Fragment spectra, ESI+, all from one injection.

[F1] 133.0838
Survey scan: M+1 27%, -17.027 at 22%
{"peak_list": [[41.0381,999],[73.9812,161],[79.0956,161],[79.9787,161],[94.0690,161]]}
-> Small ions: 41.0381 C3H5+. No formula scored well. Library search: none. RT = 26.1 min Energy setting: 20.

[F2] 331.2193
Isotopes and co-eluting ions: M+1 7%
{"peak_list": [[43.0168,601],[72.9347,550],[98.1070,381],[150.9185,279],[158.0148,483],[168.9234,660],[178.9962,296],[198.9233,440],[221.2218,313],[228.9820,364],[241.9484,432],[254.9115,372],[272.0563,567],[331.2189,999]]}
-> Small ions: 43.0168 C2H3O+. No formula scored well. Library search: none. RT = 26.2 min Energy setting: 20.

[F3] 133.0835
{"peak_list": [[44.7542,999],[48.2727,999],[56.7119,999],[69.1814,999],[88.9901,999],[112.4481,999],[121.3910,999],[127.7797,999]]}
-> Best ion formula, uncertain: C6H13O3+. A better scan would help confirm this. Some main peaks are unassigned, so the spectrum may be mixed. RT = 26.2 min Energy setting: 20.

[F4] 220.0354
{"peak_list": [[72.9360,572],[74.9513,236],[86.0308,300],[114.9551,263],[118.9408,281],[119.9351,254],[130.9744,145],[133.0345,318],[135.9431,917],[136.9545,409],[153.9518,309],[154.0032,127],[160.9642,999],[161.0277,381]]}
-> Likely inorganic or metal-containing ion. RT = 26.2 min Energy setting: 20.

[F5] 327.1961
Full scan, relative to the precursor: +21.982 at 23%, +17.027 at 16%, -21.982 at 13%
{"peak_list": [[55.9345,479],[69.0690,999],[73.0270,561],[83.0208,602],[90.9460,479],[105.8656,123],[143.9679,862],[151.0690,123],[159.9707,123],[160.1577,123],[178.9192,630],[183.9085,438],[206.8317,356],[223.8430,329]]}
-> Small ions: 73.0270 C3H5O2+, 69.0690 C5H9+. No formula scored well. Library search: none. RT = 26.3 min Energy setting: 20.

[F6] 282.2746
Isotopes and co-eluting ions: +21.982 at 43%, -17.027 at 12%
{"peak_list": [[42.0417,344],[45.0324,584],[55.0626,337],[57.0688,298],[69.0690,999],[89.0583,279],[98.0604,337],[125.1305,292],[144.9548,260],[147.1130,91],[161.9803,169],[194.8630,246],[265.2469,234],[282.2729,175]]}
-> Composition C18H36NO+; not identified further. A better scan would help confirm this. RT = 26.3 min Energy setting: 20.
Chance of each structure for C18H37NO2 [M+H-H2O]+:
  Palmitoylethanolamide, CCCCCCCCCCCCCCCC(=O)NCCO, p=0.10
  none of these, p=0.90
Annotated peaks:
  125.1305 = C9H17+
  98.0604 = C5H8NO+
  69.0690 = C5H9+
  57.0688 = C4H9+
  45.0324 = C2H5O+

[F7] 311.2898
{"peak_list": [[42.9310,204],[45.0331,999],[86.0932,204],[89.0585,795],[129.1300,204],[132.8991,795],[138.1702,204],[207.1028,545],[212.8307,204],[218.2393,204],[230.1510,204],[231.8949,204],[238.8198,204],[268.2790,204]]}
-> Small ions: 89.0585 C4H9O2+, 45.0331 C2H5O+. Possible markers: 89.0585 (polyethylene glycol unit). No formula scored well. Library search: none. The spectrum may be mixed. RT = 26.3 min Energy setting: 20.

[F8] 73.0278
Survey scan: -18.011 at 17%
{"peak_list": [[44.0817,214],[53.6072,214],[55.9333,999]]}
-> Best ion formula, uncertain: C3H5O2+. May be an in-source fragment. Some main peaks are unassigned, so the spectrum may be mixed. RT = 26.3 min Energy setting: 20.

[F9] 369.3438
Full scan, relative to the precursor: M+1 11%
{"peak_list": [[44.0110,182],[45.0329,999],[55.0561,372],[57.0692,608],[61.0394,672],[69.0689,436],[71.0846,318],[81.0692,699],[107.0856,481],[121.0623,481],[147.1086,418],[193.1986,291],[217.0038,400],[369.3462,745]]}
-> Ranked ion formulas (unconfirmed): C22H45N2O2+, score 0.69. The first would be C22H44N2O2 as [M+H]+. Under C22H45N2O2+: assigned ions: 121.0623 C8H9O+, 107.0856 C8H11+, 81.0692 C6H9+, 71.0846 C5H11+, 69.0689 C5H9+, 57.0692 C4H9+, 45.0329 C2H5O+, 44.0110 CH2NO+. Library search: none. RT = 26.3 min Energy setting: 20.

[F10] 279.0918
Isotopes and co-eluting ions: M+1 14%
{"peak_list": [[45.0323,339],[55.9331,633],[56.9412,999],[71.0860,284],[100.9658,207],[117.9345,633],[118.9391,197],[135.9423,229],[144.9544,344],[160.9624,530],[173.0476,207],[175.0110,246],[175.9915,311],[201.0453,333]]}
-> Best ion formula, uncertain: C18H16OP+. A better scan would help confirm this. Some main peaks are unassigned, so the spectrum may be mixed. RT = 26.3 min Energy setting: 20.

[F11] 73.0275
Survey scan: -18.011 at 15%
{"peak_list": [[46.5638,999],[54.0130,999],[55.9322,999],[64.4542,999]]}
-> Best ion formula, uncertain: C3H5O2+. May be an in-source fragment. Some main peaks are unassigned, so the spectrum may be mixed. RT = 26.3 min Energy setting: 20.

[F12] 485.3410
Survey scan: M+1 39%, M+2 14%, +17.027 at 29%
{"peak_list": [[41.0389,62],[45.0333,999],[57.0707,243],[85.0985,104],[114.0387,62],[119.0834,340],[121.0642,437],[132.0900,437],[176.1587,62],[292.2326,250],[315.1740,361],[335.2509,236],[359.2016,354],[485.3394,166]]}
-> Small ions: 57.0707 C4H9+, 45.0333 C2H5O+, 41.0389 C3H5+. Ranked ion formulas (unconfirmed): C25H50NaO7+, score 0.11. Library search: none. RT = 26.4 min Energy setting: 20.

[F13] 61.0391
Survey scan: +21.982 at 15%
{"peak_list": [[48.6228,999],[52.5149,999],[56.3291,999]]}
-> Composition CH5N2O+; not identified further. A better scan would help confirm this. Some main peaks are unassigned, so the spectrum may be mixed. RT = 26.4 min Energy setting: 20.

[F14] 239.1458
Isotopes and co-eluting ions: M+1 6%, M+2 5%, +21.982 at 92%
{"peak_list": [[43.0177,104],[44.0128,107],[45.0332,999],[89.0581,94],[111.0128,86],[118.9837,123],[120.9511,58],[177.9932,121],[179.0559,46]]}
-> Likely formula C10H22O6 ([M+H]+, ion C10H23O6+). Class: Organooxygen compounds. A better scan would help confirm this. RT = 26.4 min Energy setting: 20.
Chance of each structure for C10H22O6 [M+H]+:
  pentaethylene glycol, OCCOCCOCCOCCOCCO, p=0.26
  none of these, p=0.74
Annotated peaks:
  89.0581 = C4H9O2+
  45.0332 = C2H5O+
  43.0177 = C2H3O+

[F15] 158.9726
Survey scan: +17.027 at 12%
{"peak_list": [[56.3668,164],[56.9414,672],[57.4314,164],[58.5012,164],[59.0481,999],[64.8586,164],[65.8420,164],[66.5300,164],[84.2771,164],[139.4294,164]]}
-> Likely inorganic or metal-containing ion. A better scan would help confirm this. RT = 26.4 min Energy setting: 20.

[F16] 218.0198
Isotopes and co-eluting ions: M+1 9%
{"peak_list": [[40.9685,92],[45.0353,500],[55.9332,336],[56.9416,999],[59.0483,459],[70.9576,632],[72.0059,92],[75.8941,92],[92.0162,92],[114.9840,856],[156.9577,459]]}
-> Likely inorganic or metal-containing ion. RT = 26.4 min Energy setting: 20.

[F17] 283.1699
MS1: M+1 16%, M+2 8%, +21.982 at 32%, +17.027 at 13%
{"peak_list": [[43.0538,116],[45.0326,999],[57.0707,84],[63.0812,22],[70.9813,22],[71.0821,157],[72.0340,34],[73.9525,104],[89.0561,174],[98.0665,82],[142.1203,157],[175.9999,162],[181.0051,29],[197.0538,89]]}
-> Likely formula C12H26O7 ([M+H]+, ion C12H27O7+). A better scan would help confirm this. RT = 26.4 min Energy setting: 20.
Chance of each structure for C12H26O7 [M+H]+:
  Hexaethylene glycol, OCCOCCOCCOCCOCCOCCO, p=0.18
  OCCOCC(CCO)(COCCO)COCCO, p=0.08
  none of these, p=0.74
Annotated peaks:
  57.0707 = C4H9+
  45.0326 = C2H5O+
  43.0538 = C3H7+

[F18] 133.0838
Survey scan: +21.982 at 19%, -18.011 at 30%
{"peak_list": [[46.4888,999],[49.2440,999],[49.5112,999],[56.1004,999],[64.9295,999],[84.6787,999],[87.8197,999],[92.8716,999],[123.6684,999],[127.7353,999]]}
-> Best ion formula, uncertain: C6H13O3+. A better scan would help confirm this. Some main peaks are unassigned, so the spectrum may be mixed. RT = 26.5 min Energy setting: 20.

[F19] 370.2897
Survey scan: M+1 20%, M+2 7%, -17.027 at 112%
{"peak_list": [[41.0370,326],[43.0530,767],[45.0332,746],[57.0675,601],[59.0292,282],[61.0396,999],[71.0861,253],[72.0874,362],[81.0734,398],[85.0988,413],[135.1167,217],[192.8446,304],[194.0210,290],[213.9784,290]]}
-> Small ions: 135.1167 C10H15+, 71.0861 C5H11+, 45.0332 C2H5O+, 43.0530 C3H7+, 41.0370 C3H5+. No formula scored well. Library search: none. RT = 26.5 min Energy setting: 20.

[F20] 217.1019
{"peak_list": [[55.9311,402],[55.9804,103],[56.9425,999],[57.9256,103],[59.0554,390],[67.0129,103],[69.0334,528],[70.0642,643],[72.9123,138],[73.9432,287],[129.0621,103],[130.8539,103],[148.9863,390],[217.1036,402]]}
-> Likely inorganic or metal-containing ion. A better scan would help confirm this. RT = 26.5 min Energy setting: 20.

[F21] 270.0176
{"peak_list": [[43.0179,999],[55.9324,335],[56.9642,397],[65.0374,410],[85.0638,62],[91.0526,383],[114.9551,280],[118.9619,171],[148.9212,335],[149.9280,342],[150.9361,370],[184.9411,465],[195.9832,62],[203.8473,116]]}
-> Likely inorganic or metal-containing ion. RT = 26.5 min Energy setting: 20.

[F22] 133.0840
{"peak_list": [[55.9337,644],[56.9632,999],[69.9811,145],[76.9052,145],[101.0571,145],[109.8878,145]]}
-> Best ion formula, uncertain: C6H13O3+. A better scan would help confirm this. Some main peaks are unassigned, so the spectrum may be mixed. RT = 26.5 min Energy setting: 20.

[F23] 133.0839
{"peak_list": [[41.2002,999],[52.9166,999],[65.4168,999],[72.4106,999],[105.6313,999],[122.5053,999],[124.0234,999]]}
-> Best ion formula, uncertain: C6H13O3+. A better scan would help confirm this. Some main peaks are unassigned, so the spectrum may be mixed. RT = 26.6 min Energy setting: 20.

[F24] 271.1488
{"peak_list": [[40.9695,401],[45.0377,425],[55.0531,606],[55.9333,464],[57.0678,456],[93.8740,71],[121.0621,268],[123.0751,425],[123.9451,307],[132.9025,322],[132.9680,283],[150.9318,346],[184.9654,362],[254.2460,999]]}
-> Small ions: 57.0678 C4H9+, 55.0531 C4H7+. No formula scored well. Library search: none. RT = 26.6 min Energy setting: 20.

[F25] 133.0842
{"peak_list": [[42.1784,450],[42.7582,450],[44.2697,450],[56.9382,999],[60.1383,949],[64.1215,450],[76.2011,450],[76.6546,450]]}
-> Best ion formula, uncertain: C6H13O3+. A better scan would help confirm this. Some main peaks are unassigned, so the spectrum may be mixed. RT = 26.6 min Energy setting: 20.

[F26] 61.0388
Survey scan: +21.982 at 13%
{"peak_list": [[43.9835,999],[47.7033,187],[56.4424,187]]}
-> Composition CH5N2O+; not identified further. A better scan would help confirm this. Some main peaks are unassigned, so the spectrum may be mixed. RT = 26.6 min Energy setting: 20.

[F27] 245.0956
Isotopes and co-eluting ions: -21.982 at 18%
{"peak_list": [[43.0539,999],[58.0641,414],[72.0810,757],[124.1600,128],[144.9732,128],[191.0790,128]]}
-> Small ions: 72.0810 C4H10N+, 58.0641 C3H8N+, 43.0539 C3H7+. Ranked ion formulas (unconfirmed): C10H17N2O3S+, score 0.08. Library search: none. RT = 26.6 min Energy setting: 20.

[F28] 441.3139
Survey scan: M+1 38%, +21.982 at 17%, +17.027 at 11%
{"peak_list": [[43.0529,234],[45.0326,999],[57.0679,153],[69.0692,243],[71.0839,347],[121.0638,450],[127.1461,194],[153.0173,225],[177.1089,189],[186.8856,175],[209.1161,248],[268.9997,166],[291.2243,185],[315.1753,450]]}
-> Small ions: 127.1461 C9H19+, 71.0839 C5H11+, 69.0692 C5H9+, 57.0679 C4H9+, 45.0326 C2H5O+, 43.0529 C3H7+. No formula scored well. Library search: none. RT = 26.6 min Energy setting: 20.

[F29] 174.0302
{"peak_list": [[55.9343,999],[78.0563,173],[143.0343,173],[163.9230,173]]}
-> Likely inorganic or metal-containing ion. RT = 26.6 min Energy setting: 20.

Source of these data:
Organism: Homo sapiens
Acquired on: Bruker TIMS tof MS
Run details: material: urine; extract: FASP filtrate; factor: Metabolite peak Area; chromatography: Reversed phase; Bruker Intensity Solo 1.8 C18-2 (2.1 × 100 mm 1.8 μm 90 Å); sample source: Urine
Dataset: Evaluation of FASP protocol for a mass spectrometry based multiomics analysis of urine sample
